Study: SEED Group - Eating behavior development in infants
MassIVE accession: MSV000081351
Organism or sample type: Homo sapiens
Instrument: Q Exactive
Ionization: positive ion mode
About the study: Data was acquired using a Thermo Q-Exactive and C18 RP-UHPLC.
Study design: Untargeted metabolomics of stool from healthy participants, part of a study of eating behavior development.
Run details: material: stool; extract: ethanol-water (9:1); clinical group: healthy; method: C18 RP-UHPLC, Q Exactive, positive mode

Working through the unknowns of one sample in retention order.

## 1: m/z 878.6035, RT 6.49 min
87.0441=4 <C4H7O2+>
89.0597=26 <C4H9O2+>
133.0859=14
177.1121=3
227.2006=100 <C14H27O2+>
228.2039=6
Call: Likely CCCCCCCCCCCC(=O)OCCOCCOCCOCCOCCOCCOCCOCCOCCOCCOCCOCCOCCOCCOCCO or a close isomer (C42H84O17, [M+NH4]+).
Structure candidates for C42H84O17 [M+NH4]+, most likely first: 0.75 CCCCCCCCCCCC(=O)OCCOCCOCCOCCOCCOCCOCCOCCOCCOCCOCCOCCOCCOCCOCCO | 0.25 none of these

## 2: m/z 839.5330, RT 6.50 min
57.0703=2 <C4H9+>
71.0859=2 <C5H11+>
79.0543=1 <C6H7+>
82.0493=1
87.0442=2 <C4H7O2+>
89.0599=12 <C4H9O2+>
103.0389=1 <C4H7O3+>
133.0858=5
152.1920=1
227.2007=11 <C14H27O2+>
228.2044=8
229.2075=5
230.2077=1
243.1354=1
247.2065=1 <C17H27O+>
639.3582=2 <C28H56NaO14+>
839.5345=100 <C40H80NaO16+ (precursor)>
Call: [M+Na]+ of C40H80O16; a weak lead is CCCCCCCCCCCC(=O)OCCOCCOCCOCCOCCOCCOCCOCCOCCOCCOCCOCCOCCOCCO or something close to it.
Structure candidates for C40H80O16 [M+Na]+, most likely first: 0.59 CCCCCCCCCCCC(=O)OCCOCCOCCOCCOCCOCCOCCOCCOCCOCCOCCOCCOCCOCCO | 0.41 none of these

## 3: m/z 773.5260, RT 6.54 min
57.0702=4
71.0858=4
85.1014=4
87.0442=10 <C4H7O2+>
89.0597=31 <C4H9O2+>
103.0390=7 <C4H7O3+>
133.0858=17
177.1121=2
227.2006=100 <C14H27O2+>
228.2036=6
297.2419=5 <C18H33O3+>
447.3447=2
Call: Likely CCCCCCCCCCCC(=O)OCCOCCOCCOCCOCCOCCOCCOCCOCCOCCOCCOCCOCCO or a close isomer (C38H76O15, [M+H]+). Class: Fatty Acyls.
Structure candidates for C38H76O15 [M+H]+, most likely first: 0.72 CCCCCCCCCCCC(=O)OCCOCCOCCOCCOCCOCCOCCOCCOCCOCCOCCOCCOCCO | 0.28 none of these

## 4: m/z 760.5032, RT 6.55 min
87.0441=5 <C4H7O2+>
89.0597=12 <C4H9O2+>
103.0389=15 <C4H7O3+>
133.0859=7
227.2007=100 <C14H27O2+>
228.2039=7
Call: [M+NH4]+ of C36H70O15; a weak lead is CCCCCCCCCCCC(=O)OCCOCCOCCOCCOCCOCCOCCOCCOCCOCCOCCOCC(=O)O or something close to it. Class: Carboxylic acids and derivatives.
Structure candidates for C36H70O15 [M+NH4]+, most likely first: 0.67 CCCCCCCCCCCC(=O)OCCOCCOCCOCCOCCOCCOCCOCCOCCOCCOCCOCC(=O)O | 0.33 none of these

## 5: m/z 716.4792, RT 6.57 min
87.0441=5 <C4H7O2+>
89.0597=11 <C4H9O2+>
103.0389=13 <C4H7O3+>
133.0859=7
227.2007=100 <C14H27O2+>
228.2039=6
Call: [M+NH4]+ of C34H66O14; a weak lead is CCCCCCCCCCCC(=O)OCCOCCOCCOCCOCCOCCOCCOCCOCCOCCOCC(=O)O or something close to it. Class: Carboxylic acids and derivatives.
Structure candidates for C34H66O14 [M+NH4]+, most likely first: 0.64 CCCCCCCCCCCC(=O)OCCOCCOCCOCCOCCOCCOCCOCCOCCOCCOCC(=O)O | 0.36 none of these

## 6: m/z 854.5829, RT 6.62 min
57.0703=13 <C4H9+>
71.0857=28 <C5H11+>
73.0649=4
85.1012=17 <C6H13+>
87.0440=33 <C4H7O2+>
89.0597=100 <C4H9O2+>
117.0910=3
121.0647=12 <C8H9O+>
131.0702=10 <C6H11O3+>
133.0858=56
135.0803=4
147.0803=10 <C10H11O+>
149.0961=6 <C10H13O+>
163.1117=3
165.0910=5 <C10H13O2+>
175.0966=5 <C8H15O4+>
177.1121=13 <C8H17O4+>
191.1064=3
247.2053=16 <C17H27O+>
273.2209=3
291.2311=18 <C19H31O2+>
447.3461=5 <C28H47O4+>
Call: [M+NH4]+ of C43H80O15; a weak lead is CCCCCCCCCc1ccc(OCCOCCOCCOCCOCCOCCOCCOCCOCCOCCOCCOCCOCCOCCO)cc1 or something close to it. Class: Phenol ethers.
Structure candidates for C43H80O15 [M+NH4]+, most likely first: 0.33 CCCCCCCCCc1ccc(OCCOCCOCCOCCOCCOCCOCCOCCOCCOCCOCCOCCOCCOCCO)cc1 | 0.06 CCC(C)CCC(CC)c1ccc(OCCOCCOCCOCCOCCOCCOCCOCCOCCOCCOCCOCCOCCOCCO)cc1 | 0.04 CCCCCCC(C)(C)c1ccc(OCCOCCOCCOCCOCCOCCOCCOCCOCCOCCOCCOCCOCCOCCO)cc1 | 0.57 none of these

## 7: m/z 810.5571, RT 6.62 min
57.0703=14 <C4H9+>
71.0858=30 <C5H11+>
73.0650=4
85.1012=19 <C6H13+>
87.0441=30 <C4H7O2+>
89.0597=100 <C4H9O2+>
117.0907=2
121.0647=12 <C8H9O+>
131.0702=8 <C6H11O3+>
133.0858=57
135.0803=4
147.0803=9 <C10H11O+>
149.0960=5 <C10H13O+>
163.1119=3
165.0909=5 <C10H13O2+>
175.0967=5 <C8H15O4+>
177.1121=13 <C8H17O4+>
191.1065=2
247.2054=17 <C17H27O+>
273.2203=3
291.2311=18 <C19H31O2+>
447.3473=4
Call: [M+NH4]+ of C41H76O14; a weak lead is CCCCCCCCCc1ccc(OCCOCCOCCOCCOCCOCCOCCOCCOCCOCCOCCOCCOCCO)cc1 or something close to it.
Structure candidates for C41H76O14 [M+NH4]+, most likely first: 0.23 CCCCCCCCCc1ccc(OCCOCCOCCOCCOCCOCCOCCOCCOCCOCCOCCOCCOCCO)cc1 | 0.05 CCCCCCC(C)(C)c1ccc(OCCOCCOCCOCCOCCOCCOCCOCCOCCOCCOCCOCCOCCO)cc1 | 0.05 CCC(C)CCC(CC)c1ccc(OCCOCCOCCOCCOCCOCCOCCOCCOCCOCCOCCOCCOCCO)cc1 | 0.03 CCCCCC(C)(CC)c1ccc(OCCOCCOCCOCCOCCOCCOCCOCCOCCOCCOCCOCCOCCO)cc1 | 0.64 none of these

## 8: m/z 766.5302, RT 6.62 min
57.0703=14 <C4H9+>
71.0858=34 <C5H11+>
73.0650=3
85.1012=20 <C6H13+>
87.0441=28 <C4H7O2+>
89.0597=100 <C4H9O2+>
117.0909=2
121.0647=12 <C8H9O+>
131.0702=8 <C6H11O3+>
133.0859=55
135.0803=3
147.0803=9 <C10H11O+>
149.0961=5 <C10H13O+>
163.1117=3
165.0910=6 <C10H13O2+>
175.0964=4 <C8H15O4+>
177.1122=14 <C8H17O4+>
191.1064=3
247.2053=17 <C17H27O+>
273.2210=2
291.2312=19 <C19H31O2+>
447.3468=4
Call: [M+NH4]+ of C39H72O13; a weak lead is CCCCCCCCCc1ccc(OCCOCCOCCOCCOCCOCCOCCOCCOCCOCCOCCOCCO)cc1 or something close to it.
Structure candidates for C39H72O13 [M+NH4]+, most likely first: 0.33 CCCCCCCCCc1ccc(OCCOCCOCCOCCOCCOCCOCCOCCOCCOCCOCCOCCO)cc1 | 0.04 CCCCCCC(C)(C)c1ccc(OCCOCCOCCOCCOCCOCCOCCOCCOCCOCCOCCOCCO)cc1 | 0.63 none of these

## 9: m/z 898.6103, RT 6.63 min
57.0703=12 <C4H9+>
71.0858=25 <C5H11+>
73.0650=5 <C4H9O+>
85.1013=15 <C6H13+>
87.0441=35 <C4H7O2+>
89.0597=100 <C4H9O2+>
107.0703=4
117.0911=4
121.0648=12 <C8H9O+>
131.0703=9 <C6H11O3+>
133.0859=54
135.0803=6 <C9H11O+>
147.0804=10 <C10H11O+>
149.0962=8 <C10H13O+>
163.1119=4 <C11H15O+>
165.0910=5 <C10H13O2+>
175.0964=5 <C8H15O4+>
177.1123=13 <C8H17O4+>
193.1221=3
247.2054=15 <C17H27O+>
291.2312=17 <C19H31O2+>
447.3462=7 <C28H47O4+>
Call: [M+NH4]+ of C45H84O16; a weak lead is CCCCCCCCCc1ccc(OCCOCCOCCOCCOCCOCCOCCOCCOCCOCCOCCOCCOCCOCCOCCO)cc1 or something close to it.
Structure candidates for C45H84O16 [M+NH4]+, most likely first: 0.39 CCCCCCCCCc1ccc(OCCOCCOCCOCCOCCOCCOCCOCCOCCOCCOCCOCCOCCOCCOCCO)cc1 | 0.04 CCC(C)CCC(CC)c1ccc(OCCOCCOCCOCCOCCOCCOCCOCCOCCOCCOCCOCCOCCOCCOCCO)cc1 | 0.57 none of these

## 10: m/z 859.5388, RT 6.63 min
71.0856=10 <C5H11+>
79.0547=15 <C6H7+>
81.0337=11 <C5H5O+>
81.0701=10 <C6H9+>
87.0443=35 <C4H7O2+>
89.0597=96 <C4H9O2+>
91.0545=14 <C7H7+>
93.0700=9 <C7H9+>
95.0854=15 <C7H11+>
99.0437=11 <C5H7O2+>
105.0701=11 <C8H9+>
111.0416=16 <C4H8NaO2+>
131.0856=11 <C10H11+>
133.0860=34
145.1017=10 <C11H13+>
155.0676=32 <C6H12NaO3+>
171.0628=8 <C6H12NaO4+>
199.0944=28 <C8H16NaO4+>
271.1512=8 <C12H24NaO5+>
287.1452=17 <C12H24NaO6+>
360.9681=8
859.5353=100 <C43H80NaO15+ (precursor)>
Call: C43H80NaO15+; most likely C43H80O15 as [M+Na]+. No structure assigned.
Structure candidates for C43H80O15 [M+Na]+, most likely first: 0.23 CCCCCCCCCc1ccc(OCCOCCOCCOCCOCCOCCOCCOCCOCCOCCOCCOCCOCCOCCO)cc1 | 0.77 none of these

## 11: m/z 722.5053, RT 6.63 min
57.0703=14 <C4H9+>
71.0857=33 <C5H11+>
73.0650=3
85.1012=20 <C6H13+>
87.0441=26 <C4H7O2+>
89.0597=100 <C4H9O2+>
93.0699=2
121.0647=14 <C8H9O+>
131.0702=7 <C6H11O3+>
133.0858=56
135.0803=3
147.0803=10 <C10H11O+>
149.0959=5 <C10H13O+>
163.1116=3
165.0909=7 <C10H13O2+>
175.0965=4
177.1122=12 <C8H17O4+>
191.1064=2
247.2054=17 <C17H27O+>
291.2311=19 <C19H31O2+>
335.2579=2
447.3467=4
Call: [M+NH4]+ of C37H68O12; a weak lead is CCCCCCCCCc1ccc(OCCOCCOCCOCCOCCOCCOCCOCCOCCOCCOCCO)cc1 or something close to it. Class: Phenol ethers.
Structure candidates for C37H68O12 [M+NH4]+, most likely first: 0.37 CCCCCCCCCc1ccc(OCCOCCOCCOCCOCCOCCOCCOCCOCCOCCOCCO)cc1 | 0.11 CCCCCCC(C)(C)c1ccc(OCCOCCOCCOCCOCCOCCOCCOCCOCCOCCOCCO)cc1 | 0.06 CCC(C)CCC(CC)c1ccc(OCCOCCOCCOCCOCCOCCOCCOCCOCCOCCOCCO)cc1 | 0.46 none of these

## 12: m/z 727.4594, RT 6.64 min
57.0703=6 <C4H9+>
71.0858=5 <C5H11+>
73.0285=3 <C3H5O2+>
73.0650=3 <C4H9O+>
85.1011=4 <C6H13+>
87.0441=7 <C4H7O2+>
89.0597=30 <C4H9O2+>
111.0416=6 <C4H8NaO2+>
117.0907=3 <C6H13O2+>
127.0367=4 <C4H8NaO3+>
133.0859=13
155.0680=5 <C6H12NaO3+>
171.0627=3 <C6H12NaO4+>
171.1380=2 <C10H19O2+>
177.1118=4 <C8H17O4+>
183.0986=2 <C8H16NaO3+>
199.0938=6 <C8H16NaO4+>
243.1199=4 <C10H20NaO5+>
271.1507=3 <C12H24NaO5+>
287.1456=4 <C12H24NaO6+>
641.3495=3 <C31H54NaO12+>
727.4602=100 <C37H68NaO12+ (precursor)>
Call: C37H68NaO12+; most likely C37H68O12 as [M+Na]+. No structure assigned.
Structure candidates for C37H68O12 [M+Na]+, most likely first: 0.14 CCCCCCC(C)(C)c1ccc(OCCOCCOCCOCCOCCOCCOCCOCCOCCOCCOCCO)cc1 | 0.06 CCCCCCCCCc1ccc(OCCOCCOCCOCCOCCOCCOCCOCCOCCOCCOCCO)cc1 | 0.80 none of these

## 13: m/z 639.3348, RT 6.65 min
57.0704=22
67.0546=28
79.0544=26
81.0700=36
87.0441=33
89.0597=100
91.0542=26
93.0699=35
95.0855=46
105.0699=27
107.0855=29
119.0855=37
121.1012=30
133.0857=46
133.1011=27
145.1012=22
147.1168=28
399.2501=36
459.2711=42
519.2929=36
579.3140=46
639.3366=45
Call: Ranked ion formulas (unconfirmed): C31H52NaO12+ (score 0.20, explains 100%). Precursor loses C2H4O2 to 579.3140, C6H12O6 to 459.2711. By mass alone: 147.1168 C11H15+, 145.1012 C11H13+, 121.1012 C9H13+, 119.0855 C9H11+, 107.0855 C8H11+, 105.0699 C8H9+, 95.0855 C7H11+, 93.0699 C7H9+, 91.0542 C7H7+, 89.0597 C4H9O2+, 87.0441 C4H7O2+, 81.0700 C6H9+, 79.0544 C6H7+, 67.0546 C5H7+, 57.0704 C4H9+.

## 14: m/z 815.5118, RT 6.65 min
79.0549=5 <C6H7+>
81.0699=7 <C6H9+>
87.0441=26 <C4H7O2+>
87.9423=5
89.0597=73 <C4H9O2+>
93.0700=10 <C7H9+>
95.0850=5 <C7H11+>
99.0439=23 <C5H7O2+>
103.0390=5 <C4H7O3+>
111.0422=7 <C4H8NaO2+>
121.1004=7 <C9H13+>
127.0367=6 <C4H8NaO3+>
133.0860=24
155.0685=5 <C6H12NaO3+>
171.1383=7 <C10H19O2+>
199.0943=9 <C8H16NaO4+>
287.1457=8 <C12H24NaO6+>
297.2415=23 <C18H33O3+>
523.7964=5
613.7512=5
653.8333=5
815.5154=100 <C41H76NaO14+ (precursor)>
Call: Tentative composition C41H76NaO14+.
Structure candidates for C41H76O14 [M+Na]+, most likely first: 0.43 CCCCCCCCCc1ccc(OCCOCCOCCOCCOCCOCCOCCOCCOCCOCCOCCOCCOCCO)cc1 | 0.57 none of these

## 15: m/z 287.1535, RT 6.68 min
180.0807=100 <C13H10N+>
181.0885=64 <C13H11N+•>
182.0921=3
195.0913=4
287.1537=16 <C20H19N2+ (precursor)>
Call: C20H19N2+; most likely C20H18N2 as [M+H]+. No structure assigned.

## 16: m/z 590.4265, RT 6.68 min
57.0703=17 <C4H9+>
71.0858=36 <C5H11+>
85.1012=21 <C6H13+>
87.0441=15 <C4H7O2+>
89.0597=100
93.0699=3
121.0647=26 <C8H9O+>
131.0702=4 <C6H11O3+>
133.0858=63
135.0802=3
147.0803=10 <C10H11O+>
149.0960=4 <C10H13O+>
163.1117=3
165.0910=16 <C10H13O2+>
177.1121=15
209.1171=5 <C12H17O3+>
247.2053=19 <C17H27O+>
291.2311=26 <C19H31O2+>
335.2577=4
447.2585=4
447.3464=3
573.3992=4
Call: [M+NH4]+ of C31H56O9; a weak lead is CCCCCCCCCc1ccc(OCCOCCOCCOCCOCCOCCOCCOCCO)cc1 or something close to it.
Structure candidates for C31H56O9 [M+NH4]+, most likely first: 0.30 CCCCCCCCCc1ccc(OCCOCCOCCOCCOCCOCCOCCOCCO)cc1 | 0.20 CCCCCCC(C)(C)c1ccc(OCCOCCOCCOCCOCCOCCOCCOCCO)cc1 | 0.50 none of these

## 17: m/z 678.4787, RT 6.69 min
57.0703=15 <C4H9+>
71.0858=31 <C5H11+>
73.0650=3
85.1012=18 <C6H13+>
87.0441=22 <C4H7O2+>
89.0597=100 <C4H9O2+>
93.0698=3
121.0647=17 <C8H9O+>
131.0702=8 <C6H11O3+>
133.0858=62
135.0802=5 <C9H11O+>
147.0803=10 <C10H11O+>
149.0961=7 <C10H13O+>
163.1117=4 <C11H15O+>
165.0910=9 <C10H13O2+>
175.0963=3
177.1121=15 <C8H17O4+>
209.1171=3
247.2054=18 <C17H27O+>
291.2311=22 <C19H31O2+>
335.2585=4
447.3474=3
Call: [M+NH4]+ of C35H64O11; a weak lead is CCCCCCCCCc1ccc(OCCOCCOCCOCCOCCOCCOCCOCCOCCOCCO)cc1 or something close to it. Class: Phenol ethers.
Structure candidates for C35H64O11 [M+NH4]+, most likely first: 0.18 CCCCCCCCCc1ccc(OCCOCCOCCOCCOCCOCCOCCOCCOCCOCCO)cc1 | 0.14 CCCCCCC(C)(C)c1ccc(OCCOCCOCCOCCOCCOCCOCCOCCOCCOCCO)cc1 | 0.06 CC(C)CC(C)CC(C)c1ccc(OCCOCCOCCOCCOCCOCCOCCOCCOCCOCCO)cc1 | 0.62 none of these

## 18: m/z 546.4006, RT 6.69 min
57.0703=15 <C4H9+>
71.0858=36 <C5H11+>
85.1012=23 <C6H13+>
87.0441=11 <C4H7O2+>
89.0597=100
93.0699=4 <C7H9+>
121.0648=33 <C8H9O+>
131.0702=3
133.0859=62
147.0804=10 <C10H11O+>
149.0961=4 <C10H13O+>
163.1119=3
165.0911=21 <C10H13O2+>
177.1122=15
191.1066=3
209.1173=10 <C12H17O3+>
247.2055=20 <C17H27O+>
291.2313=23 <C19H31O2+>
335.2581=5
403.2327=10 <C20H35O8+>
447.3470=3
529.3735=6 <C29H53O8+>
Call: [M+NH4]+ of C29H52O8; a weak lead is CCCCCCCCCc1ccc(OCCOCCOCCOCCOCCOCCOCCO)cc1 or something close to it. Class: Benzene and substituted derivatives.
Structure candidates for C29H52O8 [M+NH4]+, most likely first: 0.22 CCCCCCCCCc1ccc(OCCOCCOCCOCCOCCOCCOCCO)cc1 | 0.18 CCCCCCC(C)(C)c1ccc(OCCOCCOCCOCCOCCOCCOCCO)cc1 | 0.60 none of these

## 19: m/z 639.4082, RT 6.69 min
67.0546=7 <C5H7+>
79.0543=5 <C6H7+>
81.0700=8 <C6H9+>
87.0441=6 <C4H7O2+>
89.0597=17
91.0541=5 <C7H7+>
93.0699=8 <C7H9+>
95.0855=10 <C7H11+>
105.0699=6 <C8H9+>
107.0855=6 <C8H11+>
119.0855=7 <C9H11+>
121.1012=6 <C9H13+>
133.0859=9
133.1010=6
145.1010=7 <C11H13+>
147.1166=6 <C11H15+>
173.1326=4 <C13H17+>
399.2500=6
459.2720=8
519.2917=7
579.3135=9
639.4134=100 <C35H59O10+ (precursor)>
Call: Tentative composition C35H59O10+. A better scan would help confirm this.

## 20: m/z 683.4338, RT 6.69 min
57.0703=4 <C4H9+>
71.0858=4 <C5H11+>
73.0287=2 <C3H5O2+>
81.0699=4 <C6H9+>
85.1011=2 <C6H13+>
87.0441=9 <C4H7O2+>
89.0597=31 <C4H9O2+>
95.0855=2 <C7H11+>
99.0441=15 <C5H7O2+>
109.1011=2 <C8H13+>
111.0418=4 <C4H8NaO2+>
121.0648=2 <C8H9O+>
133.0858=14
155.0679=5 <C6H12NaO3+>
171.0636=2 <C6H12NaO4+>
177.1126=2 <C8H17O4+>
199.0945=4 <C8H16NaO4+>
199.1683=6 <C12H23O2+>
225.2212=6 <C15H29O+>
243.1207=3 <C10H20NaO5+>
297.2420=17 <C18H33O3+>
683.4346=100 <C35H64NaO11+ (precursor)>
Call: C35H64NaO11+; most likely C35H64O11 as [M+Na]+. No structure assigned. A better scan would help confirm this.
Structure candidates for C35H64O11 [M+Na]+, most likely first: 0.10 CCCCCCC(C)(C)c1ccc(OCCOCCOCCOCCOCCOCCOCCOCCOCCOCCO)cc1 | 0.05 CCCCCCCCCc1ccc(OCCOCCOCCOCCOCCOCCOCCOCCOCCOCCO)cc1 | 0.85 none of these

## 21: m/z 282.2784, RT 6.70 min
55.0547=6 <C4H7+>
56.0499=9 <C3H6N+>
57.0704=9 <C4H9+>
67.0545=10 <C5H7+>
69.0702=13 <C5H9+>
71.0859=7 <C5H11+>
79.0543=6 <C6H7+>
81.0700=11 <C6H9+>
83.0856=9 <C6H11+>
85.1012=6 <C6H13+>
89.0597=36
93.0698=6 <C7H9+>
95.0855=12 <C7H11+>
97.1010=7 <C7H13+>
107.0859=4 <C8H11+>
109.1014=7 <C8H13+>
121.1012=5 <C9H13+>
133.0858=15
135.1169=6 <C10H15+>
252.2684=14 <C17H34N+>
264.2681=12 <C18H34N+>
282.2786=100 <C18H36NO+ (precursor)>
Call: Composition C18H36NO+; not identified further. Class: Fatty Acyls.

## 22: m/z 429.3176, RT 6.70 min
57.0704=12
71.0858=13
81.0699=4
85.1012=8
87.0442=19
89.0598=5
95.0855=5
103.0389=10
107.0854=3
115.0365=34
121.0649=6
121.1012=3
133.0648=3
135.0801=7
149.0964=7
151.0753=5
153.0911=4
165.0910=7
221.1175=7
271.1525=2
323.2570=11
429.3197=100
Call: By mass alone: 149.0964 C10H13O+, 121.1012 C9H13+, 121.0649 C8H9O+, 107.0854 C8H11+, 103.0389 C4H7O3+, 95.0855 C7H11+, 89.0598 C4H9O2+, 87.0442 C4H7O2+, 85.1012 C6H13+, 81.0699 C6H9+, 71.0858 C5H11+, 57.0704 C4H9+.
